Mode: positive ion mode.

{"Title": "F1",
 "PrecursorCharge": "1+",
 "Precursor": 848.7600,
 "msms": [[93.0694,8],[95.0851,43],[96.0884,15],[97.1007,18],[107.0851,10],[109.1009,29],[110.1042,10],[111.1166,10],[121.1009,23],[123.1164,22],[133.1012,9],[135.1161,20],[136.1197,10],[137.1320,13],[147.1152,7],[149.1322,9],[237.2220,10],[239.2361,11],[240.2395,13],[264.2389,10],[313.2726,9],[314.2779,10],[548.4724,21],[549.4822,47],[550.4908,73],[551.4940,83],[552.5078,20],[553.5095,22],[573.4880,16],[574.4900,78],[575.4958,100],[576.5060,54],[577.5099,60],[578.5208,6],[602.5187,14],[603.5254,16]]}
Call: Composition C53H100NO6+; not identified further. What was isolated is the M+2 isotope of that ion. RT 27.3 min.

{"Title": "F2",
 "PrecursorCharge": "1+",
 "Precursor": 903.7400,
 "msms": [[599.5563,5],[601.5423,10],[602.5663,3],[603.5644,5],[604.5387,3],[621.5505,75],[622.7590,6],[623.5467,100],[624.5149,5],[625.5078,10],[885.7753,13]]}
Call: Composition C57H100NaO6+; not identified further. A better scan would help confirm this. RT 27.3 min.

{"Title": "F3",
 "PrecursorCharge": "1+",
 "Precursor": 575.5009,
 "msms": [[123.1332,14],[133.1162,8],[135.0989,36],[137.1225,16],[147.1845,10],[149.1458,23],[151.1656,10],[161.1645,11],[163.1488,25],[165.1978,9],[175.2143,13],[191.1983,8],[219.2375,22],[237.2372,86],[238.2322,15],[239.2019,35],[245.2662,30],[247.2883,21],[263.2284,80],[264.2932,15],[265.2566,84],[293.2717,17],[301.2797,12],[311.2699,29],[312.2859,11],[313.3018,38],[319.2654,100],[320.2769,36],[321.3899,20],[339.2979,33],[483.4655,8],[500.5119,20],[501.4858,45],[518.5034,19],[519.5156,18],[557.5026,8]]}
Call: Tentative composition C37H67O4+. RT 27.1 min.

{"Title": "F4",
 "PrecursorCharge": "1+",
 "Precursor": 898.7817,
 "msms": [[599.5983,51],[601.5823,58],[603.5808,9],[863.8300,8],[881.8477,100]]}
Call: Tentative composition C57H104NO6+. A better scan would help confirm this. RT 27.3 min.

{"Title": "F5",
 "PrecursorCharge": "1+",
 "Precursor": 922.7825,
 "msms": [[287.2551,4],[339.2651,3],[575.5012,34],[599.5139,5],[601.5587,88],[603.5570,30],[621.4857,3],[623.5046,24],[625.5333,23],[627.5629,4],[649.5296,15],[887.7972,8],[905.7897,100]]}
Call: Composition C59H104NO6+; not identified further. A better scan would help confirm this. RT 27.2 min.

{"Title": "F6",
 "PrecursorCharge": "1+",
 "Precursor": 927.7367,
 "msms": [[597.5387,34,"C44H69+"],[598.5266,6],[601.5597,6],[621.5566,4,"C41H74NaO2+"],[623.5387,72,"C42H71O3+"],[624.5634,10,"C46H72+•"],[625.6278,6,"C44H81O+"],[645.5773,59,"C40H78NaO4+"],[646.6650,10],[647.5743,100],[648.5522,16],[649.5702,6,"C39H78NaO5+"],[671.5591,63],[672.5507,10],[673.5756,5,"C43H77O5+"],[909.8019,5]]}
Call: Likely formula C59H100O6 ([M+Na]+, ion C59H100NaO6+). Likely class: Glycerolipids. A better scan would help confirm this. RT 27.1 min.

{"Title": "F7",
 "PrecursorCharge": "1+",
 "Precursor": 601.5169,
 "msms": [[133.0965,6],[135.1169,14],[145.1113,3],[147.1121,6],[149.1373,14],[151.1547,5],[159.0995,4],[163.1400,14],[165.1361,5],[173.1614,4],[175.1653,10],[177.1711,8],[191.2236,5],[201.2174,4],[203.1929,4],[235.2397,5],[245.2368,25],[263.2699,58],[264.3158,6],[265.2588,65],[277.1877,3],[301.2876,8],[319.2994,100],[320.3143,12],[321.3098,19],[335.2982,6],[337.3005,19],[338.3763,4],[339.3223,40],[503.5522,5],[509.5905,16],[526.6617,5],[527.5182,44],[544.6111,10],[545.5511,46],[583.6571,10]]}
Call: Tentative composition C39H69O4+. RT 27.2 min.

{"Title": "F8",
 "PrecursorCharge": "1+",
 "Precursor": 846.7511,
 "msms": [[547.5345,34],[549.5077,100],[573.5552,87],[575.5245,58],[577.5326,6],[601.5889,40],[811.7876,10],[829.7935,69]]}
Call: Composition C53H100NO6+; not identified further. A better scan would help confirm this. RT 27.2 min.

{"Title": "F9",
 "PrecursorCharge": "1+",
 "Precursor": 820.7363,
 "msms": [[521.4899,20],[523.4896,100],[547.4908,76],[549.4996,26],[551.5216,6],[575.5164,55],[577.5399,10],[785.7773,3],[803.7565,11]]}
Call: Composition C51H98NO6+; not identified further. A better scan would help confirm this. RT 27.2 min.

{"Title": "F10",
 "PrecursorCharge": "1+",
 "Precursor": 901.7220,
 "msms": [[569.5329,3],[571.5135,7],[595.4951,8],[597.5430,29,"C37H73O5+"],[598.5104,3],[599.5477,6],[601.5691,9],[619.5068,93],[620.5789,10],[621.5424,100],[622.6176,14],[623.5541,91],[624.5430,10],[625.5280,8],[645.5122,31],[646.5536,3],[647.5540,22],[648.6386,3],[673.5463,7],[883.8356,8],[884.7654,3]]}
Call: Likely formula C57H98O6 ([M+Na]+, ion C57H98NaO6+). A better scan would help confirm this. RT 27.0 min.

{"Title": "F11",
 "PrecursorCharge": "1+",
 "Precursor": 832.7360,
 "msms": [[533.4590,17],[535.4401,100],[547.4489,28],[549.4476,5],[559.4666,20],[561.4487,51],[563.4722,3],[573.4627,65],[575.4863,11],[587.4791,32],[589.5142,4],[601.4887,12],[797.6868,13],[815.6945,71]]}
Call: Tentative composition C52H98NO6+. A better scan would help confirm this. RT 26.9 min.

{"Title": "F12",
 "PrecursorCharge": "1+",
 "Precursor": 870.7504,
 "msms": [[287.2560,4],[549.5329,80],[571.5135,9],[573.5401,13],[575.5207,30],[577.5520,17,"C38H73O3+"],[597.5334,32],[599.5398,11,"C40H71O3+"],[601.5701,4],[603.5758,4],[625.5941,4],[835.7605,8],[853.7516,100,"C55H99NO5+•"]]}
Call: Tentative composition C55H100NO6+. Likely class: Glycerolipids. RT 27.0 min.

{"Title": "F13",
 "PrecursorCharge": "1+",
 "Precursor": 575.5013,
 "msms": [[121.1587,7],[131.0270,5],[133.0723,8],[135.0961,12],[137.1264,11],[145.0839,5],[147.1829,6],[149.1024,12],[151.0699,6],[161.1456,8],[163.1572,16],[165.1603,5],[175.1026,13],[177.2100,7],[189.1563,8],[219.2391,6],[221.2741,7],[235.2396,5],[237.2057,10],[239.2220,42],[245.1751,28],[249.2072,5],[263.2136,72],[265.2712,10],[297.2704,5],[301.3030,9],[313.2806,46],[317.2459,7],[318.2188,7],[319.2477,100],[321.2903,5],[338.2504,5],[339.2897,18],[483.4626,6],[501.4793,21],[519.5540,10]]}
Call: Composition C37H67O4+; not identified further. A better scan would help confirm this. Some main peaks are unassigned, so the spectrum may be mixed. RT 27.3 min.

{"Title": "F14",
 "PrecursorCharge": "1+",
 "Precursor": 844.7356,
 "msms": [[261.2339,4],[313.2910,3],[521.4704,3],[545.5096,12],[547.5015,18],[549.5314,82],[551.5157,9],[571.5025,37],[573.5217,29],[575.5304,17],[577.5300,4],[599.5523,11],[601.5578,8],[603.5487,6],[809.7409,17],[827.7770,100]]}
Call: Tentative composition C53H98NO6+. Some main peaks are unassigned, so the spectrum may be mixed. RT 26.9 min.

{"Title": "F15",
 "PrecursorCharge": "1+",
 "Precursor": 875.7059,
 "msms": [[327.2451,3],[549.5281,7],[571.4820,63,"C39H64NaO+"],[572.4710,6],[575.5892,5],[593.4708,23],[595.4846,25],[596.4929,3],[597.5165,40],[598.5113,5],[599.5154,20,"C41H68NaO+"],[619.4885,100,"C36H68NaO6+"],[620.4896,10],[621.4918,34],[622.4782,4],[623.5870,5],[625.6353,5],[647.5500,18],[857.8400,3],[858.9091,3]]}
Call: Tentative composition C55H96NaO6+. RT 27.0 min.

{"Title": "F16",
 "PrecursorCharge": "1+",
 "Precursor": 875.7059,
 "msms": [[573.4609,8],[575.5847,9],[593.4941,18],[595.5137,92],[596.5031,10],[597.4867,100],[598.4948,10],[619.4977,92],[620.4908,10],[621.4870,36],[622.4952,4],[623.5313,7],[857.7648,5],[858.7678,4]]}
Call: Composition C55H96NaO6+; not identified further. A better scan would help confirm this. RT 26.9 min.

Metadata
Source: Homo sapiens
Mass spectrometer: LTQ Velos ETD
Study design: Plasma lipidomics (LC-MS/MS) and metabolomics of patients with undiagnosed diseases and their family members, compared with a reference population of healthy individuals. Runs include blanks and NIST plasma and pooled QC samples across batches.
Method: LC-MS/MS lipidomics, positive mode
Material: blood plasma
Clinical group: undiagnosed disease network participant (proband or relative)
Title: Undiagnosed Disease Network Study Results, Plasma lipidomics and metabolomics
